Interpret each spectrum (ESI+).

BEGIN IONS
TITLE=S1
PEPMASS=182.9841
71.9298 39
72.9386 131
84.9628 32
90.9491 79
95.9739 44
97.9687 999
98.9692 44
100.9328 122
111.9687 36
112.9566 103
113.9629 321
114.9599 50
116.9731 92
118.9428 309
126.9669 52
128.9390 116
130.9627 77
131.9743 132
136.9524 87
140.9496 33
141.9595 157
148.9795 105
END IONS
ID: Reads as inorganic or metal-containing ion. Eluted at 12.4 min.

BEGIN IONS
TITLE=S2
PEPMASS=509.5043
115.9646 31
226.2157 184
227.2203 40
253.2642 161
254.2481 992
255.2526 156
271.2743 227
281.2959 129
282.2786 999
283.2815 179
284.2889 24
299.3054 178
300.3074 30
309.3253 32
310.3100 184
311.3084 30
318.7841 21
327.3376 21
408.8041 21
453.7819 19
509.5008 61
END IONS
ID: Tentatively N-[2-(tetradecanoylamino)ethyl]hexadecanamide, CCCCCCCCCCCCCCCC(=O)NCCNC(=O)CCCCCCCCCCCCC or a related isomer (C32H64N2O2, [M+H]+). Class: Fatty Acyls. Eluted at 10.6 min.
Structure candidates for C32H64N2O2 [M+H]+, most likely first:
  N-[2-(tetradecanoylamino)ethyl]hexadecanamide, CCCCCCCCCCCCCCCC(=O)NCCNC(=O)CCCCCCCCCCCCC (50%)
  other (50%)
Peaks:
  226.2157 C14H28NO+
  253.2642 C16H33N2+
  254.2481 C16H32NO+
  271.2743 C16H35N2O+
  281.2959 C18H37N2+
  282.2786 C18H36NO+
  299.3054 C18H39N2O+
  310.3100 C20H40NO+
  509.5008 C32H65N2O2+ (precursor)

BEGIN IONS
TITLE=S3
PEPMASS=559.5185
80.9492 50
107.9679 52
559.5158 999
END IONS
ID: Ion formula C34H68N2NaO2+; adduct and structure open. Another ion of the same compound would help confirm this. Eluted at 11.3 min.

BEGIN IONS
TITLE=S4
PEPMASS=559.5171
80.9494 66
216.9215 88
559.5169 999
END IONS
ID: Reads as inorganic or metal-containing ion. This scan alone may not settle the call. Eluted at 11.9 min.

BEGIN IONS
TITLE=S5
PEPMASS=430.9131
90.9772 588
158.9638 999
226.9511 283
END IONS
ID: Likely salt cluster ion: C6H6O12Na7+. Eluted at 12.1 min.

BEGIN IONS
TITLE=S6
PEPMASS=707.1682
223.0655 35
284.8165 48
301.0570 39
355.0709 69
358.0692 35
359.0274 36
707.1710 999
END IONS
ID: Reads as siloxane background ion. This scan alone may not settle the call. Eluted at 9.6 min.

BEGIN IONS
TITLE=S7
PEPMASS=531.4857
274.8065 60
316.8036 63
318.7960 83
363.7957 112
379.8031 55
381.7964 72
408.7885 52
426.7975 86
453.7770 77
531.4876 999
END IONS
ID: Ion formula C32H64N2NaO2+; adduct and structure open. Another ion of the same compound would help confirm this. Eluted at 10.7 min.

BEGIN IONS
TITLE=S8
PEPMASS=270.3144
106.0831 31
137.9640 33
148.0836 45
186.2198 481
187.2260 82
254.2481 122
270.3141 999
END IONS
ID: Ion formula C18H40N+; adduct and structure open. This scan alone may not settle the call. Eluted at 12.2 min.

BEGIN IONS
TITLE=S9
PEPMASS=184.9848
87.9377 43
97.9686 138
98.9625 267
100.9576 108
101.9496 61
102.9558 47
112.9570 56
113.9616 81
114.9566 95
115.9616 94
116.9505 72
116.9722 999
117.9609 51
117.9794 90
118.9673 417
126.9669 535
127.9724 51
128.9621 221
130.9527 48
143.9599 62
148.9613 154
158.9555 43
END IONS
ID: Reads as inorganic or metal-containing ion. Eluted at 12.2 min.

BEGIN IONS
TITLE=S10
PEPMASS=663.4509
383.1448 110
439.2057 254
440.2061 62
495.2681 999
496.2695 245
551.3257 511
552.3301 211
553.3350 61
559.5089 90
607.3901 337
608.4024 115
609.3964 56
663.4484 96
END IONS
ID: Best ion formula, uncertain: C42H64O4P+. Another ion of the same compound would help confirm this. Eluted at 11.4 min.

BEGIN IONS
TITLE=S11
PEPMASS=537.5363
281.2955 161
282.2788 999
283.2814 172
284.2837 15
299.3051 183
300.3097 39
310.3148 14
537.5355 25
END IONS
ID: Tentatively N-[2-(hexadecanoylamino)ethyl]hexadecanamide, CCCCCCCCCCCCCCCC(=O)NCCNC(=O)CCCCCCCCCCCCCCC or a related isomer (C34H68N2O2, [M+H]+). Eluted at 11.4 min.
Structure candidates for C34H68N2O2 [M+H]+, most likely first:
  N-[2-(hexadecanoylamino)ethyl]hexadecanamide, CCCCCCCCCCCCCCCC(=O)NCCNC(=O)CCCCCCCCCCCCCCC (68%)
  other (32%)
Peaks:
  281.2955 C18H37N2+
  282.2788 C18H36NO+
  299.3051 C18H39N2O+
  537.5355 C34H69N2O2+ (precursor)

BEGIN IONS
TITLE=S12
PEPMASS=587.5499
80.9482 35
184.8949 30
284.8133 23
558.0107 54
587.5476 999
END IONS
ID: Ion formula C36H72N2NaO2+; adduct and structure open. Another ion of the same compound would help confirm this. Eluted at 9.6 min.

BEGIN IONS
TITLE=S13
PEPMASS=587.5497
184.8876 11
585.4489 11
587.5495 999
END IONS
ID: Ion formula C36H72N2NaO2+; adduct and structure open. Another ion of the same compound would help confirm this. Eluted at 9.7 min.

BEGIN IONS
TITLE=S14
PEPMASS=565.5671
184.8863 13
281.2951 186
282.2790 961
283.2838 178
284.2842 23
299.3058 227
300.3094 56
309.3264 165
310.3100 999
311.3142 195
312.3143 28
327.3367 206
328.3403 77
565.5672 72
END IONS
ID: [M+H]+ of C36H72N2O2; probably N-[2-(hexadecanoylamino)ethyl]octadecanamide, CCCCCCCCCCCCCCCCCC(=O)NCCNC(=O)CCCCCCCCCCCCCCC or a near isomer. Eluted at 9.7 min.
Structure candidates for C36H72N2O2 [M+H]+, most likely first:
  N-[2-(hexadecanoylamino)ethyl]octadecanamide, CCCCCCCCCCCCCCCCCC(=O)NCCNC(=O)CCCCCCCCCCCCCCC (73%)
  other (27%)
Peaks:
  281.2951 C18H37N2+
  282.2790 C18H36NO+
  299.3058 C18H39N2O+
  309.3264 C20H41N2+
  310.3100 C20H40NO+
  327.3367 C20H43N2O+
  565.5672 C36H73N2O2+ (precursor)

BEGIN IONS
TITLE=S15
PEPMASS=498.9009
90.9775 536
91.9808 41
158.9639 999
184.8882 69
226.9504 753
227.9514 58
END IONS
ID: Likely salt cluster ion: C7H3O10F6Na6+. Eluted at 12.2 min.

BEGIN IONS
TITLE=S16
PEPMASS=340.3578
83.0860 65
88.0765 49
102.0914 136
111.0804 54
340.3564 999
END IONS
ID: Best ion formula, uncertain: C22H46NO+. This scan alone may not settle the call. Eluted at 9.8 min.
Structure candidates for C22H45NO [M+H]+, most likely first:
  Docosanamide, CCCCCCCCCCCCCCCCCCCCCC(N)=O (24%)
  4-octadecylmorpholine, CCCCCCCCCCCCCCCCCCN1CCOCC1 (11%)
  4-(16-methylheptadecyl)morpholine, CC(C)CCCCCCCCCCCCCCCN1CCOCC1 (4%)
  other (61%)
Peaks:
  83.0860 C6H11+
  88.0765 C4H10NO+
  102.0914 C5H12NO+
  111.0804 C7H11O+
  340.3564 C22H46NO+ (precursor)

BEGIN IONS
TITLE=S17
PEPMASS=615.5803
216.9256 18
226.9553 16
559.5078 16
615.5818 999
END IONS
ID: Reads as inorganic or metal-containing ion. This scan alone may not settle the call. Eluted at 11.7 min.

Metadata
Organism: Mus musculus
MS platform: maXis
Treatment: control (no stimulation)
Extract: 50% methanol
Method: C18 UHPLC maXis positive
Genotype: ChAT-Cre
Latitude and longitude as deposited: 34.15 N, 118.14 W
Material: fecal pellet
Time: pre-injection day 1
Study: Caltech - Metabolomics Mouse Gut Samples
Keywords: mouse, fecal, cecum
